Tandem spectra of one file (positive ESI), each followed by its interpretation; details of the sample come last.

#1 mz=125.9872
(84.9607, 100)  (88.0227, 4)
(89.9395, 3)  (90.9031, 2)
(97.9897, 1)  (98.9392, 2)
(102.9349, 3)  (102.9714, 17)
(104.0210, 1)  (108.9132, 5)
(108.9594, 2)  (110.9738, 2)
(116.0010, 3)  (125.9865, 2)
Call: Likely inorganic or metal-containing ion. Confidence 0.80. Eluted at 14.6 min.

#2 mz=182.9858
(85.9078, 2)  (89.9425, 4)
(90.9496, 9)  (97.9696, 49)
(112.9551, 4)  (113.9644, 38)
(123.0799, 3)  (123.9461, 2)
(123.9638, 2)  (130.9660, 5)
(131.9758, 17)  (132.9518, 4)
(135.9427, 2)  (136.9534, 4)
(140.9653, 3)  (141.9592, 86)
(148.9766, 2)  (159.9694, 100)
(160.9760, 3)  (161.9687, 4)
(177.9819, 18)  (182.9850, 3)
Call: Likely inorganic or metal-containing ion. Confidence 0.80. Eluted at 14.8 min.

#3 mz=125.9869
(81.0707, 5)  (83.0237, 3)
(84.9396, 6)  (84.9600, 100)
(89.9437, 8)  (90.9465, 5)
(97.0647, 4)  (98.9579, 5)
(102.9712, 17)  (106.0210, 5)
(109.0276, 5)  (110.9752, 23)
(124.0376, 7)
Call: Likely inorganic or metal-containing ion. Confidence 0.80. Eluted at 14.6 min.

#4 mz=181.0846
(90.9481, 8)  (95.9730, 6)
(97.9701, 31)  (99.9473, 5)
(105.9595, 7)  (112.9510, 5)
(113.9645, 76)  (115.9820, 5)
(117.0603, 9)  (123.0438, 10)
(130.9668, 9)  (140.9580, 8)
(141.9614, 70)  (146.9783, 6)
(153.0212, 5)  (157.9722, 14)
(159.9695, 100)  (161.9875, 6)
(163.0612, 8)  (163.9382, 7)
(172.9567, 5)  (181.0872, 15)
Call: Likely inorganic or metal-containing ion. Confidence 0.80. Eluted at 14.8 min.

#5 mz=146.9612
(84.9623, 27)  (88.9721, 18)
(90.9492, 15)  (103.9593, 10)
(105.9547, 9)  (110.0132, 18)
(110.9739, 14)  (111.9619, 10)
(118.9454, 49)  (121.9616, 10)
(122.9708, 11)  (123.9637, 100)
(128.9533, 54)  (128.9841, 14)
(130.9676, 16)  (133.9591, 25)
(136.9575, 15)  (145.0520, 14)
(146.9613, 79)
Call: Likely inorganic or metal-containing ion. Confidence 0.65. Eluted at 14.5 min.

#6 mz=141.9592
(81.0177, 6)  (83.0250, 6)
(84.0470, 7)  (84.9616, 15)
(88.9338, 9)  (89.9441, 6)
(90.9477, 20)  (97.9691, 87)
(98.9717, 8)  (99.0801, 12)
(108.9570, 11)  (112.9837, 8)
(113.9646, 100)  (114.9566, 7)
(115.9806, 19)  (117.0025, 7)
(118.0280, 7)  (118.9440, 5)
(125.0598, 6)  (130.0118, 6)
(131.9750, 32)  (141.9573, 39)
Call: Likely inorganic or metal-containing ion. Confidence 0.80. Eluted at 14.6 min.

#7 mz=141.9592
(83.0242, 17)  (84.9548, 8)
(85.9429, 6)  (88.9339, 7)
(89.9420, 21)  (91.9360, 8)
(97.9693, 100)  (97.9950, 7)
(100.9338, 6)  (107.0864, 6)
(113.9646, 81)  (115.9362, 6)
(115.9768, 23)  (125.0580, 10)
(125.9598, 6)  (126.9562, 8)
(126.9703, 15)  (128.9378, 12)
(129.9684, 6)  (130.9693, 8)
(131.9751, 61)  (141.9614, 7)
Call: Likely inorganic or metal-containing ion. Confidence 0.80. Eluted at 14.6 min.

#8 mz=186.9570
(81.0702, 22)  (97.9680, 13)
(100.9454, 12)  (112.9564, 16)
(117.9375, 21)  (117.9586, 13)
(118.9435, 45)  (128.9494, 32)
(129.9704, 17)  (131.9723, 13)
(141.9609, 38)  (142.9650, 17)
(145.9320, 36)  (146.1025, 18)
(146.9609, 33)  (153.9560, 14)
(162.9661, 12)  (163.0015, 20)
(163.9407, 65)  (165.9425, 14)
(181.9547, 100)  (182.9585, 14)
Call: Likely inorganic or metal-containing ion. Confidence 0.65. Eluted at 14.7 min.

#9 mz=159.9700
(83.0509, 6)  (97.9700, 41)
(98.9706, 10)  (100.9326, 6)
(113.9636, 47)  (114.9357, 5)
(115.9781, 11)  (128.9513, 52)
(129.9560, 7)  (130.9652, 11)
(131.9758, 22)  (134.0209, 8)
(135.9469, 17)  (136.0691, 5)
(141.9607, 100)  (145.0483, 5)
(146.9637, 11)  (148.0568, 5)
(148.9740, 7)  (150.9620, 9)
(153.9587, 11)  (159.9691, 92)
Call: Likely inorganic or metal-containing ion. Confidence 0.80. Eluted at 14.8 min.

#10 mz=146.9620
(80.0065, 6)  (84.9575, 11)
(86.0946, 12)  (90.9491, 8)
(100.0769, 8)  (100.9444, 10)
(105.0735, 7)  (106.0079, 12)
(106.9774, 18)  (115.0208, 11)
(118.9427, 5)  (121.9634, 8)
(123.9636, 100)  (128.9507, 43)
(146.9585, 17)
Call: Likely inorganic or metal-containing ion. Confidence 0.65. Eluted at 14.5 min.

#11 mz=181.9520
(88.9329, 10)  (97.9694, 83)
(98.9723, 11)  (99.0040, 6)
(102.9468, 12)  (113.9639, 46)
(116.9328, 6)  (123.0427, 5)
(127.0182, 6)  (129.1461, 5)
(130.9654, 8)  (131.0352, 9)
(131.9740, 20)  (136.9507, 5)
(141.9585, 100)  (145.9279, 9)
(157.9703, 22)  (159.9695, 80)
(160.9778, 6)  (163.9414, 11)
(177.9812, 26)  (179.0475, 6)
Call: Likely inorganic or metal-containing ion. Confidence 0.80. Eluted at 14.7 min.

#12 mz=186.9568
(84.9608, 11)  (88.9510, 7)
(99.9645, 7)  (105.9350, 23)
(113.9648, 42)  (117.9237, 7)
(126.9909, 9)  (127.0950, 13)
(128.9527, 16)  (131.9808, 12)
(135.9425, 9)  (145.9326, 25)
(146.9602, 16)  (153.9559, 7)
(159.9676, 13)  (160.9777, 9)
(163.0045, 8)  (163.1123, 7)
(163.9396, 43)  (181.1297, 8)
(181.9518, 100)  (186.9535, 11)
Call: Likely inorganic or metal-containing ion. Confidence 0.65. Eluted at 14.6 min.

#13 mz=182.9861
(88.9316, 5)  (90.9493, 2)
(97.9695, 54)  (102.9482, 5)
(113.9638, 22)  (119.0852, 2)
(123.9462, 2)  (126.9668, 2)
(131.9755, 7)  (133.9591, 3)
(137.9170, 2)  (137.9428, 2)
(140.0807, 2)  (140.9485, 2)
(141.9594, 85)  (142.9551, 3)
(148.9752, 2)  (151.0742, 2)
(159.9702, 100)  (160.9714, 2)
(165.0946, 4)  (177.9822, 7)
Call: Likely inorganic or metal-containing ion. Confidence 0.80. Eluted at 14.4 min.

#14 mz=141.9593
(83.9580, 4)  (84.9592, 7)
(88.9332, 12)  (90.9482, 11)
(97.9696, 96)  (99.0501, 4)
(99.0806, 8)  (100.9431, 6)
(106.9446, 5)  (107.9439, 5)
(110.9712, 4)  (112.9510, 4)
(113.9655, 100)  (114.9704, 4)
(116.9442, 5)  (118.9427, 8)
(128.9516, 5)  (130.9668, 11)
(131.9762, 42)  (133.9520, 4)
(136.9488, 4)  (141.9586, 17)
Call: Likely inorganic or metal-containing ion. Confidence 0.80. Eluted at 14.5 min.

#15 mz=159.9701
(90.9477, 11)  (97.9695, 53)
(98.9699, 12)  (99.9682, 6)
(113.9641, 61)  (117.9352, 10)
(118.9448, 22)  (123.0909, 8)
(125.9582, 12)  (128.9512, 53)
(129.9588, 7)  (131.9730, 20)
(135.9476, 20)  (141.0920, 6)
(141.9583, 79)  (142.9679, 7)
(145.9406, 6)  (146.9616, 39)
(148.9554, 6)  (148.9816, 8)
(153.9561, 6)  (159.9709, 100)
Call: Likely inorganic or metal-containing ion. Confidence 0.80. Eluted at 14.8 min.

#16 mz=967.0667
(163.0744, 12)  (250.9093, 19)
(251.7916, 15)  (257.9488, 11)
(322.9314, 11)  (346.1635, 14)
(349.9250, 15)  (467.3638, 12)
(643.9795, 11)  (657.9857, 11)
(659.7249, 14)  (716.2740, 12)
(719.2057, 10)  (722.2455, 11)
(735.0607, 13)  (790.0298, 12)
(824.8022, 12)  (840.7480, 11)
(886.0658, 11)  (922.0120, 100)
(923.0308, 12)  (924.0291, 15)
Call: Precursor loses C2H7N to 922.0120. No confident formula. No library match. Eluted at 14.6 min.

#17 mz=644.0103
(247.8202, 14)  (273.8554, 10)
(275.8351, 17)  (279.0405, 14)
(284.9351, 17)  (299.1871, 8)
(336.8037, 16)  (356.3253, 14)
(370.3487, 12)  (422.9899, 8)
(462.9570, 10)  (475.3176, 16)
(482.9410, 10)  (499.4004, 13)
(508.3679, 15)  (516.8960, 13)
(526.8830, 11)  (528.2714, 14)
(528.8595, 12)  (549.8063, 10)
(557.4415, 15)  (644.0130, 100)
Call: Likely inorganic or metal-containing ion. Confidence 0.65. Eluted at 14.9 min.

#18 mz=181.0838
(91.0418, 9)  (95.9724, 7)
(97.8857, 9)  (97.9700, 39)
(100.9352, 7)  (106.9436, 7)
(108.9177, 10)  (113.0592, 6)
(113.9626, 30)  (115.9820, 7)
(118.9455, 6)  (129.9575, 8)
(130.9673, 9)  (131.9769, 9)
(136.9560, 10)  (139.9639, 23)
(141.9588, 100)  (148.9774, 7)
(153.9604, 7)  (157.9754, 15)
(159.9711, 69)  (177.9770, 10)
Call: Likely inorganic or metal-containing ion. Confidence 0.80. Eluted at 14.9 min.

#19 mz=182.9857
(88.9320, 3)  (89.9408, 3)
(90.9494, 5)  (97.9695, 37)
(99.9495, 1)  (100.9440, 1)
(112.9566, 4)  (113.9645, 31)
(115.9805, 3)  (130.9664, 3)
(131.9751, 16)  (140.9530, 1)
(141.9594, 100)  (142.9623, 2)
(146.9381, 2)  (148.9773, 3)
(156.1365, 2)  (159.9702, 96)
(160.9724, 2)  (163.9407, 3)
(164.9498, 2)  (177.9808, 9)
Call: Likely inorganic or metal-containing ion. Confidence 0.80. Eluted at 15.0 min.

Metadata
Sample origin: Mus musculus
Mass spectrometer: maXis 4G
Dose: undiluted
Setting: germ-free
Extract: methanol
Material: peripheral blood plasma
Data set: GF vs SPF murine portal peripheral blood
